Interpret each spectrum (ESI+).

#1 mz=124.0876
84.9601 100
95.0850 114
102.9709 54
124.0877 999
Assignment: Best ion formula, uncertain: C6H10N3+. This scan alone may not settle the call. RT = 300 s

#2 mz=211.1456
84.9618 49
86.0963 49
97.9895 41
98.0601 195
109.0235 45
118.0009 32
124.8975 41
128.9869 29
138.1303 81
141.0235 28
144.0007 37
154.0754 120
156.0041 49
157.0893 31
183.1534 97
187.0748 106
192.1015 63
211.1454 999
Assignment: Ion formula C11H19N2O2+; adduct and structure open. This scan alone may not settle the call. RT = 250 s

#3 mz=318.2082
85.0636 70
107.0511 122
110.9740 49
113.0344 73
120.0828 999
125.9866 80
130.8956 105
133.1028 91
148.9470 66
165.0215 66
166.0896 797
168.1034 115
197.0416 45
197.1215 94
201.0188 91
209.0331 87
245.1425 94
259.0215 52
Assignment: Ion formula C19H28NO3+; adduct and structure open. This scan alone may not settle the call. Much of the strong signal is not assigned to this ion. RT = 248 s

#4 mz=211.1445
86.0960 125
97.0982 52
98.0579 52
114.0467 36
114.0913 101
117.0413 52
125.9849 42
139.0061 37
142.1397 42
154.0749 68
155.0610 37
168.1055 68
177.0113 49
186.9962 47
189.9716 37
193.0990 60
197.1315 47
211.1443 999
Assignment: [M+H]+ of C11H18N2O2; a weak lead is Cyclo(proline-leucine), CC(C)CC1NC(=O)C2CCCN2C1=O or something close to it. RT = 336 s

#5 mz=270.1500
101.0259 80
103.0499 67
106.0662 80 C7H8N+
120.0763 106
121.0900 445 C8H11N+•
131.0474 125
132.0828 141
146.1028 131
154.0940 70
155.0737 77
169.0530 86
210.0703 102
210.1192 74
212.0116 77
224.1428 999 C16H18N+
225.1450 122
225.1718 125
270.1514 266 precursor
Assignment: Likely formula C17H19NO2 ([M+H]+, ion C17H20NO2+). RT = 236 s.
Ranked candidates for C17H19NO2 [M+H]+: 2-(4-ethylanilino)-3-phenylpropanoic acid, CCc1ccc(NC(Cc2ccccc2)C(=O)O)cc1, p=0.08 | 2-(2-ethylanilino)-3-phenylpropanoic acid, CCc1ccccc1NC(Cc1ccccc1)C(=O)O, p=0.07 | 2-(3,4-dimethylanilino)-3-phenylpropanoic acid, Cc1ccc(NC(Cc2ccccc2)C(=O)O)cc1C, p=0.04 | not listed, p=0.81

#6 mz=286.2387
85.1028 46 C6H13+
86.0963 663 C5H12N+
87.0997 59
95.0878 60
132.1023 999 C6H14NO2+
133.1028 76
155.1444 182 C10H19O+
156.1401 51 C9H18NO+
227.1016 31
240.2346 72 C15H30NO+
251.1508 44
Assignment: [M+H]+ of C16H31NO3; a weak lead is 2-(decanoylamino)hexanoic acid, CCCCCCCCCC(=O)NC(CCCC)C(=O)O or something close to it. Likely class: Carboxylic acids and derivatives. RT = 267 s.
Ranked candidates for C16H31NO3 [M+H]+: Leu-C10:0, CCCCCCCCCC(=O)NC(CC(C)C)C(=O)O, p=0.30 | 2-(decanoylamino)hexanoic acid, CCCCCCCCCC(=O)NC(CCCC)C(=O)O, p=0.04 | 2-(decanoylamino)-3-methylpentanoic acid, CCCCCCCCCC(=O)NC(C(=O)O)C(C)CC (in silico), p=0.03 | not listed, p=0.63

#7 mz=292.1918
109.1042 43
120.0808 819
121.0814 33
127.1140 64
131.0477 32
166.0869 999 C9H12NO2+
167.0892 131
168.0912 46
246.1823 39
Assignment: Likely Phe-C8:0, CCCCCCCC(=O)NC(Cc1ccccc1)C(=O)O or a close isomer (C17H25NO3, [M+H]+). Likely class: Carboxylic acids and derivatives. This scan alone may not settle the call. RT = 228 s.
Ranked candidates for C17H25NO3 [M+H]+: Phe-C8:0, CCCCCCCC(=O)NC(Cc1ccccc1)C(=O)O, p=0.38 | not listed, p=0.62

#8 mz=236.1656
121.0899 345 C8H11N+•
122.0977 41 C8H12N+
130.0495 37
134.0994 134
148.1117 125 C10H14N+
149.1117 37
154.9667 46
170.1204 56
171.0049 69
190.1605 767 C13H20N+
191.1667 44
199.1571 46
203.0787 59
213.0791 54
217.1083 39
223.0663 51
228.1243 56
236.1652 999 precursor
Assignment: Likely formula C14H21NO2 ([M+H]+, ion C14H22NO2+). This scan alone may not settle the call. RT = 234 s

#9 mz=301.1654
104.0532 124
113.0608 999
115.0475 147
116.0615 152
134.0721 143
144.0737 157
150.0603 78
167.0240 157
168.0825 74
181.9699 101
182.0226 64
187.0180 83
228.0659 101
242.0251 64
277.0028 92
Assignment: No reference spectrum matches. Ranked ion formulas (unconfirmed): C16H21N4O2+ 0.10. By mass alone: 113.0608 C6H9O2+. RT = 226 s

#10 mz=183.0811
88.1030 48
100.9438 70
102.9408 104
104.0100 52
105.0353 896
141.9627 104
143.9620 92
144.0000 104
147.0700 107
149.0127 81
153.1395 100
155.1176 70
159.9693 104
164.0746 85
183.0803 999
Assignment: Ion formula C13H11O+; adduct and structure open. This scan alone may not settle the call. Much of the strong signal is not assigned to this ion. RT = 229 s

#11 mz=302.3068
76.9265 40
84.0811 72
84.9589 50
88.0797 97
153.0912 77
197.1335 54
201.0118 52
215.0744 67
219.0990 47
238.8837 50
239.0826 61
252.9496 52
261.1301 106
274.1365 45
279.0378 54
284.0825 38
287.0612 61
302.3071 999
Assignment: Ion formula C18H40NO2+; adduct and structure open. This scan alone may not settle the call. RT = 235 s

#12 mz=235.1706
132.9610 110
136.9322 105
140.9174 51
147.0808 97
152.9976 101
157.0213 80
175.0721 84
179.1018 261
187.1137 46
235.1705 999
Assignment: Ion formula C15H23O2+; adduct and structure open. This scan alone may not settle the call. RT = 279 s

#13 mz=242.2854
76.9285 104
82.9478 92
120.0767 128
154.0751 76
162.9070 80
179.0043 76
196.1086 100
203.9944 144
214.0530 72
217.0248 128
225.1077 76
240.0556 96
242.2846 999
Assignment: Ion formula C16H36N+; adduct and structure open. This scan alone may not settle the call. RT = 271 s

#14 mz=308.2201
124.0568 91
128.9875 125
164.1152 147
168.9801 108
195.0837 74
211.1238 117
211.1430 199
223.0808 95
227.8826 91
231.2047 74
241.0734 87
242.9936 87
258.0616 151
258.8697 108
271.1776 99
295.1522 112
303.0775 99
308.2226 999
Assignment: Best ion formula, uncertain: C18H30NO3+. This scan alone may not settle the call. Much of the strong signal is not assigned to this ion. RT = 267 s

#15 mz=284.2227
74.9348 73
83.0836 84
86.0971 999 C5H12N+
97.1017 67 C7H13+
101.0626 58
132.1021 874 C6H14NO2+
135.1195 146
136.0722 90
153.1190 79
172.9729 55
175.0377 102
182.9967 93
238.2076 58
241.2717 61
242.9802 87
243.9891 55
265.2530 93
Assignment: Likely formula C16H29NO3 ([M+H]+, ion C16H30NO3+). Likely class: Carboxylic acids and derivatives. This scan alone may not settle the call. RT = 244 s

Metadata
Study organism: Homo sapiens
MS platform: maXis
Preparation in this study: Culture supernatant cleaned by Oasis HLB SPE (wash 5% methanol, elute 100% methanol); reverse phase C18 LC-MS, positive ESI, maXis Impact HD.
Sample: extract: SPE, 100% methanol elution; setting: anaerobic; strain: Clostridium clostridioforme WAL-7855; medium: tryptic soy broth; material: culture supernatant; method: C18 reverse phase, positive ESI, maXis Impact HD
Study: HMP cultures full set
